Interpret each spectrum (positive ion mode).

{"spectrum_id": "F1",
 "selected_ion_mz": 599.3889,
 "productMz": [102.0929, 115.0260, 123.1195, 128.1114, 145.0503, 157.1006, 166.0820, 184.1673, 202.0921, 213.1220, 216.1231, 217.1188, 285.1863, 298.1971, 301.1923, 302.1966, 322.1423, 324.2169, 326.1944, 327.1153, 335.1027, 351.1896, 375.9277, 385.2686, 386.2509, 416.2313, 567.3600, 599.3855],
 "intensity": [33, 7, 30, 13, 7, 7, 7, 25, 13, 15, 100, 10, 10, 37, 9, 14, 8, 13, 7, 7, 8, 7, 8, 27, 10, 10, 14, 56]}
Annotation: Fragments with one fitting formula: 157.1006 C12H13+. Observed at 2.9 min.

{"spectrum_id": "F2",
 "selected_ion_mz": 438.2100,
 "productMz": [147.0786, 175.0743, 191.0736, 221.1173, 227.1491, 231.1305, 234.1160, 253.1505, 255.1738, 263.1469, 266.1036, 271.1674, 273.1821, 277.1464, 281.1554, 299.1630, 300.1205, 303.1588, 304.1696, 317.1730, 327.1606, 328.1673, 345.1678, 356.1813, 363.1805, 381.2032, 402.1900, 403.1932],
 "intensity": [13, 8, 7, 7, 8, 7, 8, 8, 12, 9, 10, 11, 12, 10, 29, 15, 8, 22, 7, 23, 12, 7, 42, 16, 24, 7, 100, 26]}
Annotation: Losses from the precursor: 2 H2O to 402.1900, C2H5NO2 to 363.1805. Observed at 3.5 min.

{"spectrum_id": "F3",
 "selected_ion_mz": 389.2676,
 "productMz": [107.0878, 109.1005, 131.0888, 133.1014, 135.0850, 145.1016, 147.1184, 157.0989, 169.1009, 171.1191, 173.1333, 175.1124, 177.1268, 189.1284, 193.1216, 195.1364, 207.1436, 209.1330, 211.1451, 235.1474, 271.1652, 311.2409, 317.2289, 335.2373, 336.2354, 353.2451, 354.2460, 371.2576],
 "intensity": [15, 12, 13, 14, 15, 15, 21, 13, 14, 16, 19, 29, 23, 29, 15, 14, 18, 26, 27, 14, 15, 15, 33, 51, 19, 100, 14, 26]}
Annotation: C24H37O4+; most likely C24H36O4 as [M+H]+. No structure assigned. Observed at 4.4 min.

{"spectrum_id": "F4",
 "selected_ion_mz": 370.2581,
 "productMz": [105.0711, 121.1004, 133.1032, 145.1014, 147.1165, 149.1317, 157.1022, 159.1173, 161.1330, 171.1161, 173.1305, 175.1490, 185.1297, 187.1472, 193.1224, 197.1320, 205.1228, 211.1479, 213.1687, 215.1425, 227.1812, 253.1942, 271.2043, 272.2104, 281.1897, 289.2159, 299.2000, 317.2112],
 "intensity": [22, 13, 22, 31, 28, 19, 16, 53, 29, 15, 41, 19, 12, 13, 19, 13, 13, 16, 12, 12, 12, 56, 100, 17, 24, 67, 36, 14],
 "ann": ["", "C9H13+", "", "C11H13+", "C11H15+", "", "C12H13+", "C12H15+", "C12H17+", "", "", "C13H19+", "", "", "C12H17O2+", "C15H17+", "", "", "", "", "", "C19H25+", "", "", "C20H25O+ (loss of H11NO4)", "C19H29O2+ (loss of CH7NO3)", "C20H27O2+ (loss of H9NO3)", "C20H29O3+ (loss of 2 H2O + NH3)"]}
Annotation: Ion formula C20H36NO5+; adduct and structure open. (p = 0.93). Observed at 4.5 min.

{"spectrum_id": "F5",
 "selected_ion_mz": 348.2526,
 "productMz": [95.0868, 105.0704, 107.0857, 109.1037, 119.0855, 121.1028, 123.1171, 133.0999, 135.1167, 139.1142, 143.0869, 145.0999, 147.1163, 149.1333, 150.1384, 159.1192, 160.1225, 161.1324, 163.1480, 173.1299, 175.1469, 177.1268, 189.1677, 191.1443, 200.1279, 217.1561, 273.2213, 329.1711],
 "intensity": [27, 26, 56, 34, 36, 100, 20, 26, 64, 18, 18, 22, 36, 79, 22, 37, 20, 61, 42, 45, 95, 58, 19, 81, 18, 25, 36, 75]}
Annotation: Ion formula C21H34NO3+; adduct and structure open. Observed at 4.9 min.

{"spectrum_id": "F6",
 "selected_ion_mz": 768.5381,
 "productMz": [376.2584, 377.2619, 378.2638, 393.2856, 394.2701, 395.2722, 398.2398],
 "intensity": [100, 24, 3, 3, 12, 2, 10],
 "ann": ["", "", "", "", "", "", "C18H32N5O5+"]}
Annotation: [2M+NH4]+ of C21H33N3O3; best candidate, uncertain: CC(C)(C)C(=O)Nc1cc(NC(=O)C(C)(C)C)cc(NC(=O)C(C)(C)C)c1. Another ion of the same compound would help confirm this. (p = 0.63). Observed at 5.2 min.

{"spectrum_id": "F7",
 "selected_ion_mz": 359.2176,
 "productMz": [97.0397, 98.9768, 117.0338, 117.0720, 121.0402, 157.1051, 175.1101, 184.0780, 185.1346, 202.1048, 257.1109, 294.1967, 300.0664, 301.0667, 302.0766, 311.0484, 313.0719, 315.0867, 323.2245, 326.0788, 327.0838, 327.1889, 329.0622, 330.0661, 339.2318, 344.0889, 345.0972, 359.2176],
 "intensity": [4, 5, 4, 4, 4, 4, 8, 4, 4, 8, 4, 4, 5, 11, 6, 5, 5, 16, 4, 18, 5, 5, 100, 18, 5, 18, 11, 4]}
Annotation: Ion formula C20H32NaO4+; adduct and structure open. Another ion of the same compound would help confirm this. Some main peaks are unassigned, so the spectrum may be mixed. Observed at 5.6 min.

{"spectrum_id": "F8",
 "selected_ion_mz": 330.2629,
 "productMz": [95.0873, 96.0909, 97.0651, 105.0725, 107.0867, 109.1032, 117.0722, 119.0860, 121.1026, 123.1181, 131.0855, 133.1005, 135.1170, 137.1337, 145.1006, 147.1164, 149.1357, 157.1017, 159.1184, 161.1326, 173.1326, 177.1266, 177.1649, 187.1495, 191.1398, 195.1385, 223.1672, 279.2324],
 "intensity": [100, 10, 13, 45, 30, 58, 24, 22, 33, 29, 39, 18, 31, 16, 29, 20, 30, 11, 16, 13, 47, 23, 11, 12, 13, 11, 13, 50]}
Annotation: Ion formula probably C18H36NO4+. Observed at 6.2 min.

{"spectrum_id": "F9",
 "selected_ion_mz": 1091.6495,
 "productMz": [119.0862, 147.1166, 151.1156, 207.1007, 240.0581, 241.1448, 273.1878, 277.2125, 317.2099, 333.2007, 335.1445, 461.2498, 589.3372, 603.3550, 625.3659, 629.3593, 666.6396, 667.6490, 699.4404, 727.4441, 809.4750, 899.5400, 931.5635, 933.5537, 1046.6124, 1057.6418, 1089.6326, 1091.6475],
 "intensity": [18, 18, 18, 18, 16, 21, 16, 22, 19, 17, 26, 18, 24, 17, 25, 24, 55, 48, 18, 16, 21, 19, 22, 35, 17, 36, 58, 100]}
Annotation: Fragments with one fitting formula: 147.1166 C11H15+, 119.0862 C9H11+. Observed at 7.5 min.

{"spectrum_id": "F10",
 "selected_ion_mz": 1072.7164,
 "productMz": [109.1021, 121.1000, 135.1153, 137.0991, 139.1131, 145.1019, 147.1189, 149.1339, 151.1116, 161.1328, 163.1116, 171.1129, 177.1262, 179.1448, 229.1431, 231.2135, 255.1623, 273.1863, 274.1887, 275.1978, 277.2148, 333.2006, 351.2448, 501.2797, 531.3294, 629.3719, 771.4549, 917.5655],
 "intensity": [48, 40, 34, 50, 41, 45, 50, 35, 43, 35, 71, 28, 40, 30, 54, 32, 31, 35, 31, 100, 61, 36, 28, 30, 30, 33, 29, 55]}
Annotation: Fragments with one fitting formula: 161.1328 C12H17+, 145.1019 C11H13+, 109.1021 C8H13+. Observed at 7.7 min.

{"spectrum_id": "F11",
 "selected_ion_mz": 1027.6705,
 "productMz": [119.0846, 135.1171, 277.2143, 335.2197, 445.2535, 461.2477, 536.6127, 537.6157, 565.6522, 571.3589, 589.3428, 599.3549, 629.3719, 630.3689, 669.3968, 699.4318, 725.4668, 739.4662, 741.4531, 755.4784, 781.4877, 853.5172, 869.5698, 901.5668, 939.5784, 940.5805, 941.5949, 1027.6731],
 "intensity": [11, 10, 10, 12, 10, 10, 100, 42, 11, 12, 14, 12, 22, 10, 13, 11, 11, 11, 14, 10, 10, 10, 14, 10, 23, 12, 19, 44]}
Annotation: Fragments with one fitting formula: 135.1171 C10H15+. Observed at 8.5 min.

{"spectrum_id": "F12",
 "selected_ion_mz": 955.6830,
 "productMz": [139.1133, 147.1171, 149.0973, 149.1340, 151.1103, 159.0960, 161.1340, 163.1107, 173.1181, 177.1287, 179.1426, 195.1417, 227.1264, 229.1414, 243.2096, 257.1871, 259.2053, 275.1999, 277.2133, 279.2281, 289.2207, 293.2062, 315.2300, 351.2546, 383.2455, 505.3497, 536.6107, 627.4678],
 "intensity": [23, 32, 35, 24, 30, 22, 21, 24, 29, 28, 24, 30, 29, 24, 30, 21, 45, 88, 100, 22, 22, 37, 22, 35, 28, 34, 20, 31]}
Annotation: Fragments with one fitting formula: 173.1181 C9H17O3+, 147.1171 C11H15+. Observed at 8.7 min.

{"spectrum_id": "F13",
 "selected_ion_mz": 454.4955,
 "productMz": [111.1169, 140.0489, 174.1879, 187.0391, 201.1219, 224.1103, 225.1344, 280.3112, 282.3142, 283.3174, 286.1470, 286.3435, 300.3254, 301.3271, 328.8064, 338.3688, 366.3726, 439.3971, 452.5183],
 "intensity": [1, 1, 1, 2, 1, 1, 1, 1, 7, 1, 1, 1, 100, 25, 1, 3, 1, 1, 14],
 "ann": ["", "", "", "", "", "", "", "", "", "", "", "", "C19H42NO+", "", "", "", "", "", ""]}
Annotation: Ion formula probably C30H64NO+. (p = 0.81). Observed at 9.1 min.

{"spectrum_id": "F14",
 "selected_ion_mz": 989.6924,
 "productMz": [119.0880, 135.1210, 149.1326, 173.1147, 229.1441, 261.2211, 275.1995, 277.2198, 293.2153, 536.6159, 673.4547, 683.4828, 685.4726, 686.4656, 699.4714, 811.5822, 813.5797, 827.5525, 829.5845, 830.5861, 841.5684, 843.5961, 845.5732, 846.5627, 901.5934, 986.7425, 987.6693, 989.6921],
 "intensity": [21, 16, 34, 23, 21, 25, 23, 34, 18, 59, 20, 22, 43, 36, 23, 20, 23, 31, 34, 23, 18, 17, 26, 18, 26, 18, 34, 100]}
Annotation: Fragments with one fitting formula: 149.1326 C11H17+. Observed at 9.2 min.

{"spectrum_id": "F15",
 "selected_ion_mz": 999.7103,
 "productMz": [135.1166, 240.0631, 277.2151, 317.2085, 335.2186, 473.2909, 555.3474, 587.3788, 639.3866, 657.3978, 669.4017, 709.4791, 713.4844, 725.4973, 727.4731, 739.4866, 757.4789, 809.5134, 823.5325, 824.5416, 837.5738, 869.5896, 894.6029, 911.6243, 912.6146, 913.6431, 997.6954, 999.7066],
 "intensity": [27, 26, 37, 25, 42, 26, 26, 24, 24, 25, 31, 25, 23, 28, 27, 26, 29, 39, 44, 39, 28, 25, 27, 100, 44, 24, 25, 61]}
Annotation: Fragments with one fitting formula: 135.1166 C10H15+. Observed at 9.3 min.

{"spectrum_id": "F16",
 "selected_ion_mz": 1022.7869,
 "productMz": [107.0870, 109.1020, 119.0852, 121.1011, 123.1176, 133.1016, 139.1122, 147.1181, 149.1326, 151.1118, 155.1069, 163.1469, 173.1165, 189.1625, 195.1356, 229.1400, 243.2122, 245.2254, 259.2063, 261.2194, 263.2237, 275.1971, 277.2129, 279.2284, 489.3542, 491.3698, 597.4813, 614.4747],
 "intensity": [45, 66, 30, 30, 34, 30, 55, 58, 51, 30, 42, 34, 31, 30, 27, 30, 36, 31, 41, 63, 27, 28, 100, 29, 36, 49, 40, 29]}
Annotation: Fragments with one fitting formula: 149.1326 C11H17+, 139.1122 C9H15O+, 133.1016 C10H13+, 123.1176 C9H15+, 121.1011 C9H13+, 119.0852 C9H11+, 109.1020 C8H13+. Observed at 9.4 min.

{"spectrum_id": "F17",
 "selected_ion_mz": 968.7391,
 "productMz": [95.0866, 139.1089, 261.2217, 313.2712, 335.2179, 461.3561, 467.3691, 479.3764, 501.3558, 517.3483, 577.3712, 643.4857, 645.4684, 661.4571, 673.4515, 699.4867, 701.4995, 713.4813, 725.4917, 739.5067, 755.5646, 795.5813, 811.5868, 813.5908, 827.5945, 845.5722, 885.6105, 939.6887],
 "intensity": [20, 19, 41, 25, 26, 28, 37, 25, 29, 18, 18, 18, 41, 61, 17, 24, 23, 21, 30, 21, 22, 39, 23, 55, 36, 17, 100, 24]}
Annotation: Fragments with one fitting formula: 95.0866 C7H11+. Observed at 9.8 min.

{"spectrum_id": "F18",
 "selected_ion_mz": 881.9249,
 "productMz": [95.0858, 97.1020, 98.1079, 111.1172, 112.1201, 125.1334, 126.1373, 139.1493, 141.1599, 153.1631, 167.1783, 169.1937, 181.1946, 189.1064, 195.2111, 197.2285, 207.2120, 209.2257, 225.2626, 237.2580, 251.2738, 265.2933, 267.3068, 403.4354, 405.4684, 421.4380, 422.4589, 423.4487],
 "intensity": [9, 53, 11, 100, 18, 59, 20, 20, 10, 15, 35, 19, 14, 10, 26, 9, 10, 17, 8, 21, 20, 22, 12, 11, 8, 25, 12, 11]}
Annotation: Fragments with one fitting formula: 125.1334 C9H17+, 111.1172 C8H15+, 97.1020 C7H13+, 95.0858 C7H11+. Observed at 9.9 min.

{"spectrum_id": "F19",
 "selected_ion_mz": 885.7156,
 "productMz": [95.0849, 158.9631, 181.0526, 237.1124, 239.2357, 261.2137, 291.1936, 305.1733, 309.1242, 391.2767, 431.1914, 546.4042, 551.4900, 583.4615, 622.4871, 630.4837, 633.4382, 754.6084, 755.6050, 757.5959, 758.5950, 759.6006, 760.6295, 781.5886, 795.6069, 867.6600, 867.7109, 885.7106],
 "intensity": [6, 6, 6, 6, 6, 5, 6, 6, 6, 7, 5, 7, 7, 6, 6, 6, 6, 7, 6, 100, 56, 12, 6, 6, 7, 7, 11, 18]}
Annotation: Losses from the precursor: H2O to 867.7109. Fragments with one fitting formula: 95.0849 C7H11+. Observed at 11.4 min.

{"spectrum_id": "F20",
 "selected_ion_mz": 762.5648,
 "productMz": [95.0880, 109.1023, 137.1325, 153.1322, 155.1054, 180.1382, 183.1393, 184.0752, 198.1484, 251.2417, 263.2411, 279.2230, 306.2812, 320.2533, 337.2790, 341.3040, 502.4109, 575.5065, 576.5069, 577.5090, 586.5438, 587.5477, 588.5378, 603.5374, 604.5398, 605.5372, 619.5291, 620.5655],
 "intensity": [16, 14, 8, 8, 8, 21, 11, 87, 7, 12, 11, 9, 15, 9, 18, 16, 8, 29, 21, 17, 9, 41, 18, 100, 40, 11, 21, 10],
 "ann": ["", "C8H13+", "C10H17+", "", "", "C11H18NO+", "C11H19O2+", "C12H10NO+", "C11H20NO2+", "", "", "", "C20H36NO+", "", "", "C21H41O3+", "C28H56NO6+", "C37H67O4+", "", "", "C35H72NO5+", "", "C38H70NO3+", "C39H71O4+", "", "", "C39H71O5+", ""]}
Annotation: Ion formula probably C41H81NO9P+. (p = 0.58). Observed at 12.2 min.

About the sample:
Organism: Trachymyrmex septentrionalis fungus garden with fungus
Mass spectrometer: maXis
Study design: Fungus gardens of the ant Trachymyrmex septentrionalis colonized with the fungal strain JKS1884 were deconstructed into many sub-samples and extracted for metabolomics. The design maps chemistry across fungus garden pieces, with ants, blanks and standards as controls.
This injection: method: C18 reverse phase, ESI positive, maXis Q-TOF; extract: dichloromethane-methanol 2:1; strain: JKS1884; material: fungus garden
Study: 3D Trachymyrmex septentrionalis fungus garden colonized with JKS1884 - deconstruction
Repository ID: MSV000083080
